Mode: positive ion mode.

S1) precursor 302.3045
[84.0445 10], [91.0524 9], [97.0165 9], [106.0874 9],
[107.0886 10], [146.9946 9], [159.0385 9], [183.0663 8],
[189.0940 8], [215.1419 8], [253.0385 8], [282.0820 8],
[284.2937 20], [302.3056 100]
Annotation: Tentative composition C18H40NO2+. RT 356 s.

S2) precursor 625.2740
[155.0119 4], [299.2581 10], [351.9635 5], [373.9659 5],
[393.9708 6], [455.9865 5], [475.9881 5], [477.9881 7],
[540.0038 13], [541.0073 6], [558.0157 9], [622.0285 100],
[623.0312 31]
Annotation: Tentative composition C24H51O14P2+. This scan alone may not settle the call. Much of the strong signal is not assigned to this ion. RT 365 s.

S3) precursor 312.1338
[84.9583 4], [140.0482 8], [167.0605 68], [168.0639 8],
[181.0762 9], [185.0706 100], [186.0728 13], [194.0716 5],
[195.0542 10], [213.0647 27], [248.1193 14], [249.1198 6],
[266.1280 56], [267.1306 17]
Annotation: [M+H]+ of C17H17N3O3; best candidate, uncertain: CC(C)C(NC(=O)c1cc2c(cn1)[nH]c1ccccc12)C(=O)O. RT 343 s.
Possible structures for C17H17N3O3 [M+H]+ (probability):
CC(C)C(NC(=O)c1cc2c(cn1)[nH]c1ccccc12)C(=O)O, p=0.57
CC(C)C(NC(=O)c1nccc2c1[nH]c1ccccc12)C(=O)O (in silico), p=0.05
other, p=0.38
Fragment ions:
140.0482 C10H6N+
167.0605 C11H7N2+
181.0762 C12H9N2+
185.0706 C11H9N2O+
194.0716 C12H8N3+
195.0542 C12H7N2O+
213.0647 C12H9N2O2+ (C5H9NO lost)
248.1193 C16H14N3+ (CH2O2 + H2O lost)
266.1280 C16H16N3O+ (CH2O2 lost)

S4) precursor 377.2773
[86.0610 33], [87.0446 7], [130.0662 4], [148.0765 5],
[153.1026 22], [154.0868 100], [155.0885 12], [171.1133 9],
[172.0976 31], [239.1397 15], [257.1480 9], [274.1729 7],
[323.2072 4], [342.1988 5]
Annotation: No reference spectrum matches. Formula candidates: C22H37N2O3+, score 0.13. Small ions: 87.0446 C4H7O2+, 86.0610 C4H8NO+. RT 365 s.

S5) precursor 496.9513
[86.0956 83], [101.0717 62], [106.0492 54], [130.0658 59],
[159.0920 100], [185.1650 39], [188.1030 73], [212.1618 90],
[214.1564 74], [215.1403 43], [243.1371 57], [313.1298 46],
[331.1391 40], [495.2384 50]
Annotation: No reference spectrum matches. No formula scored well. Small ions: 106.0492 C3H8NO3+, 101.0717 C4H9N2O+, 86.0956 C5H12N+. Often a marker: 86.0956 (leucine or isoleucine immonium); isomers are possible. RT 348 s.

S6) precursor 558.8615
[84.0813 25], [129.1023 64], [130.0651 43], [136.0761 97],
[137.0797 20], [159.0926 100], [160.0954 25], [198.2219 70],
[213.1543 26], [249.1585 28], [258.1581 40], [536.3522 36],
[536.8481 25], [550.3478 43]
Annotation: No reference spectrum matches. No formula scored well. Small ions: 84.0813 C5H10N+. Often a marker: 84.0813 (lysine or pipecolate immonium); isomers are possible. RT 365 s.

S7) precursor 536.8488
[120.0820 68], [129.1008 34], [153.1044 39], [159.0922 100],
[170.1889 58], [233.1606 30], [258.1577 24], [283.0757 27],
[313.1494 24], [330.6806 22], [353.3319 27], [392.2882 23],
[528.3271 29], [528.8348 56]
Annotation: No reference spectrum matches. No formula scored well. Small ions: 170.1889 C11H24N+. RT 364 s.

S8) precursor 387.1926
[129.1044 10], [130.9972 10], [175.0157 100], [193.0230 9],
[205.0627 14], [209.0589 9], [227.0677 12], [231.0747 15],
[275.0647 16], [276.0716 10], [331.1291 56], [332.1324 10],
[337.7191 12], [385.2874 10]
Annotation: Tentative composition C21H27N2O5+. RT 351 s.
Fragment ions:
130.9972 C4H3O5+
193.0230 C8H5N2O4+
209.0589 C14H9O2+
231.0747 C12H11N2O3+
275.0647 C13H11N2O5+
331.1291 C17H19N2O5+ (C4H8 lost)

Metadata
Source given for the study: environmental samples
Instrument: maXis
Study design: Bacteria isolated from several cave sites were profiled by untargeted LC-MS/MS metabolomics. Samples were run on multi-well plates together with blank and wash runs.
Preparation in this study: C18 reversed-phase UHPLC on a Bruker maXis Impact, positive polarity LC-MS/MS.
Material: bacterial isolate
Setting: cave
Project: Cave Bacteria Metabolic Profiling
MassIVE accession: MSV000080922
